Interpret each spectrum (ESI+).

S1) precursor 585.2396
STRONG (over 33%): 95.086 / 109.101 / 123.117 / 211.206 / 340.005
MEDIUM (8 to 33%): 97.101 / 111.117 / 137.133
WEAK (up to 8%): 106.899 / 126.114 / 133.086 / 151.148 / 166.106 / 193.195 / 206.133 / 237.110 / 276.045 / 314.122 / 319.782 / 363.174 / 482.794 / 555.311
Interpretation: Small ions: 137.133 C10H17+, 123.117 C9H15+, 111.117 C8H15+, 109.101 C8H13+, 97.101 C7H13+, 95.086 C7H11+. No confident formula. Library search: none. Observed at 39.1 min.

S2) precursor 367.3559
STRONG (over 33%): 95.086 [C7H11+] / 97.101 [C7H13+] / 109.101 [C8H13+] / 111.117 [C8H15+] / 121.101 [C9H13+] / 123.117 [C9H15+] / 295.311
MEDIUM (8 to 33%): 97.065 [C6H9O+] / 107.086 [C8H11+] / 111.081 [C7H11O+] / 123.040 / 125.133 [C9H17+] / 135.118 [C10H15+] / 137.132 [C10H17+] / 139.114 / 149.132 [C11H17+] / 151.148 [C11H19+] / 163.147 [C12H19+] / 265.140 / 279.155 / 322.312 / 349.349 [C24H45O+ loss of H2O]
Interpretation: Best ion formula, uncertain: C24H47O2+. Confidence 0.68. Observed at 39.4 min.

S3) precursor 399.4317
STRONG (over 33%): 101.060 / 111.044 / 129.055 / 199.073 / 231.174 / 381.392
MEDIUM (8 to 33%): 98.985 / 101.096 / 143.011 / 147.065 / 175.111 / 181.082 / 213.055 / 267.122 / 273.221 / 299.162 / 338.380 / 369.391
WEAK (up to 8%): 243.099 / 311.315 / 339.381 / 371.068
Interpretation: No confident formula. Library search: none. Observed at 38.9 min.

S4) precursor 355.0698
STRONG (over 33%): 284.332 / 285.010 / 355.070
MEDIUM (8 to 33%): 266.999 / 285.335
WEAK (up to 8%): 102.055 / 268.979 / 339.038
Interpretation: Likely siloxane background ion. Confidence 0.95. Observed at 39.8 min.

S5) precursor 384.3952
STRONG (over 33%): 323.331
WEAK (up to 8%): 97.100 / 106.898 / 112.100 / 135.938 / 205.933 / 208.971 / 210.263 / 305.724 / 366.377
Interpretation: Candidate ion formulas, none certain: C23H50N3O+ 0.14. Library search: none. Observed at 40.4 min.

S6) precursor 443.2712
STRONG (over 33%): 387.208 [C23H32O3P+ loss of C4H8] / 443.270 [precursor]
WEAK (up to 8%): 324.327 / 331.145 [C19H24O3P+] / 358.278
Interpretation: Best ion formula, uncertain: C27H40O3P+. Likely class: Benzene and substituted derivatives. Confidence 0.67. Observed at 39.6 min.

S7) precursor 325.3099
STRONG (over 33%): 95.086 [C7H11+] / 97.101 [C7H13+] / 109.102 [C8H13+] / 111.117 [C8H15+] / 121.101 [C9H13+] / 123.081 [C8H11O+] / 123.117 [C9H15+] / 125.096 [C8H13O+] / 135.080 / 135.117 [C10H15+] / 137.133 [C10H17+] / 149.133 [C11H17+] / 226.218 / 237.110 / 289.288 [C21H37+ loss of 2 H2O] / 307.299 [C21H39O+ loss of H2O]
MEDIUM (8 to 33%): 99.080 [C6H11O+] / 106.898 / 153.127 [C10H17O+] / 165.047 / 167.147 / 191.180
Interpretation: Ion C21H41O2+, likely [M+H]+ of C21H40O2; structure open. Confidence 0.77. Observed at 39.9 min.

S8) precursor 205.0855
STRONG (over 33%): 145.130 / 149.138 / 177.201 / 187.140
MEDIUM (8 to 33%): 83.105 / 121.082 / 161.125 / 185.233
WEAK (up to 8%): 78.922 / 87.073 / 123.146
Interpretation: Best ion formula, uncertain: C12H13O3+. A better scan would help confirm this. Some main peaks are unassigned, so the spectrum may be mixed. Observed at 39.3 min.

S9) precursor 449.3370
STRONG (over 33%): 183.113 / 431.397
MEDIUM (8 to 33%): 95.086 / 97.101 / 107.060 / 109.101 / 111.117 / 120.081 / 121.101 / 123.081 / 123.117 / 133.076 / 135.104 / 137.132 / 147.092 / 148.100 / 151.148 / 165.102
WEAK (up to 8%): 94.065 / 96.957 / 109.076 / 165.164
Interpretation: Small ions: 165.164 C12H21+, 151.148 C11H19+, 147.092 C9H11N2+, 133.076 C8H9N2+, 123.117 C9H15+, 121.101 C9H13+, 120.081 C8H10N+, 111.117 C8H15+, 109.101 C8H13+, 109.076 C6H9N2+, 107.060 C6H7N2+, 97.101 C7H13+, 95.086 C7H11+, 94.065 C6H8N+. No confident formula. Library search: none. Observed at 39.5 min.

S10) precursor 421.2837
STRONG (over 33%): 251.082 [C15H11N2O2+] / 308.152 [C19H20N2O2+•] / 309.160 [C19H21N2O2+] / 350.199 [C22H26N2O2+•] / 421.286 [precursor]
MEDIUM (8 to 33%): 321.160 [C20H21N2O2+]
WEAK (up to 8%): 238.073 / 239.082 / 322.164 / 351.206 [C22H27N2O2+ loss of C5H10] / 403.275 [C27H35N2O+ loss of H2O]
Interpretation: Ion C27H37N2O2+, likely [M+H]+ of C27H36N2O2; structure open. Likely class: Anthracenes. Confidence 0.81. Observed at 40.0 min.
Possible structures for C27H36N2O2 [M+H]+ (probability): 0.16 CCCCCCCCNc1ccc(NCCCCC)c2c1C(=O)c1ccccc1C2=O (in silico); 0.12 CCCCC(CC)CNc1ccc(NCCC(C)C)c2c1C(=O)c1ccccc1C2=O; 0.72 other

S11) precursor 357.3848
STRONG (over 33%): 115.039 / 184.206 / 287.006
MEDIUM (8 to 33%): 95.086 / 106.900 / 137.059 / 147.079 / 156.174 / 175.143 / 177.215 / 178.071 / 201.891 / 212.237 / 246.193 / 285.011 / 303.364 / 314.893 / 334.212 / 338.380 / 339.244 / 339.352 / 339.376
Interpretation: Small ions: 156.174 C10H22N+, 115.039 C5H7O3+, 95.086 C7H11+. No confident formula. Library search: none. Observed at 39.0 min.

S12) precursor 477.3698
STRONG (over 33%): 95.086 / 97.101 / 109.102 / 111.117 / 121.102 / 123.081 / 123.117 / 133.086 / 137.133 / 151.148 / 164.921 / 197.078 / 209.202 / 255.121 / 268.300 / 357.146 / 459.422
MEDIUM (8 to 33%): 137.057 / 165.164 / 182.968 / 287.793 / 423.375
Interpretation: Small ions: 165.164 C12H21+, 151.148 C11H19+, 137.133 C10H17+, 123.117 C9H15+, 121.102 C9H13+, 111.117 C8H15+, 109.102 C8H13+, 97.101 C7H13+, 95.086 C7H11+. Candidate ion formulas, none certain: C28H49N2O4+ 0.26. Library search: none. Observed at 39.0 min.

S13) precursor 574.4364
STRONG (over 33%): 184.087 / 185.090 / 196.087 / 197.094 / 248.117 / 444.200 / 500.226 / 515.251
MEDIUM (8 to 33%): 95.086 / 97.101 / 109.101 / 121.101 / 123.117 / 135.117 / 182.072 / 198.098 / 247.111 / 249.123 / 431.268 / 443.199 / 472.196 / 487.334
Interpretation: Small ions: 135.117 C10H15+, 123.117 C9H15+, 121.101 C9H13+, 109.101 C8H13+, 97.101 C7H13+, 95.086 C7H11+. No confident formula. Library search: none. Observed at 40.2 min.

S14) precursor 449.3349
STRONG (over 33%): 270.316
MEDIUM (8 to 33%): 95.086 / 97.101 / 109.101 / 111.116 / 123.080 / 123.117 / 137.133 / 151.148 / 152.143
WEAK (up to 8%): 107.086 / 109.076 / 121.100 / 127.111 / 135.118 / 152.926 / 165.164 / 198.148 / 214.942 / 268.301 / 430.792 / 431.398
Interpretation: Small ions: 165.164 C12H21+, 152.143 C10H18N+, 151.148 C11H19+, 137.133 C10H17+, 123.117 C9H15+, 111.116 C8H15+, 109.101 C8H13+, 109.076 C6H9N2+, 107.086 C8H11+, 97.101 C7H13+, 95.086 C7H11+. No confident formula. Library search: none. Observed at 40.6 min.

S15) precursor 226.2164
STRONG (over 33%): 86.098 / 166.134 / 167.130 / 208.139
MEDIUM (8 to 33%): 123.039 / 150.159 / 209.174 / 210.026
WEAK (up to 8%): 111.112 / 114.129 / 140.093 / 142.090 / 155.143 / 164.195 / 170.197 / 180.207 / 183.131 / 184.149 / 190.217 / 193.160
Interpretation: Best ion formula, uncertain: C14H28NO+. Some main peaks are unassigned, so the spectrum may be mixed. Observed at 39.1 min.

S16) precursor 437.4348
STRONG (over 33%): 95.086 [C7H11+] / 97.101 [C7H13+] / 109.101 [C8H13+] / 111.117 [C8H15+] / 123.117 [C9H15+] / 137.133 [C10H17+] / 151.148 [C11H19+]
MEDIUM (8 to 33%): 98.984 / 125.133 [C9H17+] / 127.112 [C8H15O+] / 149.133 [C11H17+] / 165.164 [C12H21+] / 179.179 [C13H23+] / 191.180 [C14H23+] / 193.195 [C14H25+] / 381.292
WEAK (up to 8%): 99.092 / 121.101 [C9H13+] / 135.117 [C10H15+] / 139.148 [C10H19+] / 163.148 [C12H19+] / 177.164 [C13H21+]
Interpretation: Ion C29H57O2+, likely [M+H]+ of C29H56O2; structure open. Confidence 0.86. Observed at 39.9 min.

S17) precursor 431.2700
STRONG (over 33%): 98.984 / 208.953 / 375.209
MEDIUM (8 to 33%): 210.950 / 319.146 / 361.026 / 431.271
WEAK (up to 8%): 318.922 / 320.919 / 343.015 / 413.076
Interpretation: Best ion formula, uncertain: C28H35N2O2+. A better scan would help confirm this. Some main peaks are unassigned, so the spectrum may be mixed. Observed at 40.3 min.

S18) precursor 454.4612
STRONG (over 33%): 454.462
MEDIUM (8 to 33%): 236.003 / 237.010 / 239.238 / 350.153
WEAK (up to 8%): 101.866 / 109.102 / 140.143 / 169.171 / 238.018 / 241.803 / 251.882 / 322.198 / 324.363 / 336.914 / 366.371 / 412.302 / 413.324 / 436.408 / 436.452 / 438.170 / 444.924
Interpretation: Best ion formula, uncertain: C29H60NO2+. A better scan would help confirm this. Observed at 39.8 min.

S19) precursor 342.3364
STRONG (over 33%): 256.262 [C16H34NO+ loss of C5H10O] / 296.331 [C20H42N+ loss of CH2O2] / 298.310 [C19H40NO+ loss of C2H4O] / 311.294 [C20H39O2+ loss of CH5N] / 312.326 [C20H42NO+ loss of CH2O] / 324.363 / 325.987
MEDIUM (8 to 33%): 109.101 [C8H13+] / 187.142 / 250.759 / 278.762 / 280.946 / 282.317 [C19H40N+ loss of C2H4O2] / 286.353 / 300.325 [C19H42NO+ loss of C2H2O] / 326.985 / 329.085
Interpretation: Ion C21H44NO2+, likely [M+H]+ of C21H43NO2; structure open. Confidence 0.89. Observed at 39.7 min.
Possible structures for C21H43NO2 [M+H]+ (probability): 0.14 CCCCCCCCCCCCCCCNC(CC(C)C)C(=O)O; 0.09 CCCCCCCCCCCCCCCNC(C(=O)O)C(C)CC; 0.77 other

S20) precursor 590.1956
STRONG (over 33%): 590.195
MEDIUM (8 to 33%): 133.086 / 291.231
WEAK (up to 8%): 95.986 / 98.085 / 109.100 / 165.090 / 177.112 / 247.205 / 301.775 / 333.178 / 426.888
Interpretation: No confident formula. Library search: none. Observed at 39.2 min.

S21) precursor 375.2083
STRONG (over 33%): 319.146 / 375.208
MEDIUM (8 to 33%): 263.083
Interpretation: Precursor loses C4H8 to 319.146. Candidate ion formulas, none certain: C24H27N2O2+ 0.31. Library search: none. Observed at 40.4 min.

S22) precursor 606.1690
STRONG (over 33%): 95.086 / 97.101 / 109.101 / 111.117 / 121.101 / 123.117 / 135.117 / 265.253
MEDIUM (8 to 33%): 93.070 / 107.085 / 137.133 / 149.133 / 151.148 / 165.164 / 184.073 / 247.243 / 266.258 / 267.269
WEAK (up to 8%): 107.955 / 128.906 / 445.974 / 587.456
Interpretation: Small ions: 165.164 C12H21+, 151.148 C11H19+, 149.133 C11H17+, 137.133 C10H17+, 135.117 C10H15+, 123.117 C9H15+, 121.101 C9H13+, 111.117 C8H15+, 109.101 C8H13+, 107.085 C8H11+, 97.101 C7H13+, 95.086 C7H11+, 93.070 C7H9+. No confident formula. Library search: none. Observed at 39.5 min.

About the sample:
Species: Homo sapiens
Instrument: LTQ Orbitrap Velos
Sample metadata: time: 0 h; treatment: mock infection (control); material: primary lung fibroblasts; method: lipidomics LC-MS/MS, HSST3 column, positive mode
Data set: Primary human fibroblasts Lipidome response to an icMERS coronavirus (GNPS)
